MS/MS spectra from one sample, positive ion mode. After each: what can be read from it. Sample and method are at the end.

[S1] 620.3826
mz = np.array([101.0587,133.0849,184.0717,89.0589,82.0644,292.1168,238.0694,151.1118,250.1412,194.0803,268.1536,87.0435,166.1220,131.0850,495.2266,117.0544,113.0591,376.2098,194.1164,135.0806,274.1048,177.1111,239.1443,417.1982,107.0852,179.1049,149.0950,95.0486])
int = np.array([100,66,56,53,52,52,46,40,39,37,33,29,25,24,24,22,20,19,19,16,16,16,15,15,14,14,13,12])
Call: Small ions: 133.0849 C6H13O3+, 101.0587 C5H9O2+, 89.0589 C4H9O2+, 87.0435 C4H7O2+, 82.0644 C5H8N+. Possible markers: 133.0849 (polyethylene glycol unit), 89.0589 (polyethylene glycol unit). No confident formula. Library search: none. Observed at 316 s.

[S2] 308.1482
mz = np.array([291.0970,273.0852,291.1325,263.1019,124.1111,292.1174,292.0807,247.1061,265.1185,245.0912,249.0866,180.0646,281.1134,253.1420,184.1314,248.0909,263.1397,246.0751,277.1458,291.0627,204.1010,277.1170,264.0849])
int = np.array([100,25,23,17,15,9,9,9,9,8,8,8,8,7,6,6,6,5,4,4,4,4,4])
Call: Likely metal adduct ion. Observed at 66 s.

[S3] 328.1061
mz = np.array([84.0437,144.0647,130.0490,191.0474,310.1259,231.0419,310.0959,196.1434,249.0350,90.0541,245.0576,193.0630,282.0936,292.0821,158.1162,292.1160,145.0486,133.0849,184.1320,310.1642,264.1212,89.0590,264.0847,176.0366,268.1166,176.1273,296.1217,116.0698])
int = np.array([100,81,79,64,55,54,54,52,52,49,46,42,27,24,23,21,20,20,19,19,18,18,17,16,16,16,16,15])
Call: Neutral losses: H2O to 310.0959. Small ions: 158.1162 C8H16NO2+, 144.0647 C6H10NO3+, 130.0490 C5H8NO3+, 90.0541 C3H8NO2+, 84.0437 C4H6NO+. Possible markers: 84.0437 (glutamate or glutamine fragment). No confident formula. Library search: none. Observed at 120 s.

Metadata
Source given for the study: environmental samples
Acquired on: LTQ Orbitrap Elite
Study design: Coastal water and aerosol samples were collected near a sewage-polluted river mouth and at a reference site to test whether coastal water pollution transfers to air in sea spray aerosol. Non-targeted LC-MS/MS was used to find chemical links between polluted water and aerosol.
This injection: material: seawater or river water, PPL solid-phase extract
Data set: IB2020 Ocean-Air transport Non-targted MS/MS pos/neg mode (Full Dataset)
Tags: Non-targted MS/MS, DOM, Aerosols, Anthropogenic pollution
